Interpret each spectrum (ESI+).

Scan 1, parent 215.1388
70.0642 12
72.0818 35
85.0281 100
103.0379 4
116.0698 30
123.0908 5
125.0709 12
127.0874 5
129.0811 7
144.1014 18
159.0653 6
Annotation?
Fragments: 144.1014 C7H14NO2+, 125.0709 C6H9N2O+, 123.0908 C7H11N2+, 116.0698 C5H10NO2+, 85.0281 C4H5O2+, 70.0642 C4H8N+. Ion C10H19N2O3+, likely [M+H]+ of C10H18N2O3; structure open. Likely class: Carboxylic acids and derivatives. Elutes at 0.4 min.

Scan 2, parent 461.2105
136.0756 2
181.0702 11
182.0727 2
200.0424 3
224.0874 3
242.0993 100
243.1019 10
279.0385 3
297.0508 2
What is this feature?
Ion formula C18H34N2NaO10+; adduct and structure open. This scan alone may not settle the call. Elutes at 0.6 min.

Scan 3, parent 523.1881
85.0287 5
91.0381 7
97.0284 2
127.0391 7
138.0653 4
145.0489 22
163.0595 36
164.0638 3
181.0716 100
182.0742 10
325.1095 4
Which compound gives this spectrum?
By mass alone: 127.0391 C6H7O3+, 91.0381 C3H7O3+. Elutes at 0.6 min.

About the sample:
Source given for the study: food metagenome
Mass spectrometer: maXis
Sample: method: dilution 1x; material: nesquik chocolate milk
Study: GFOP - subsets - Qemistree
MassIVE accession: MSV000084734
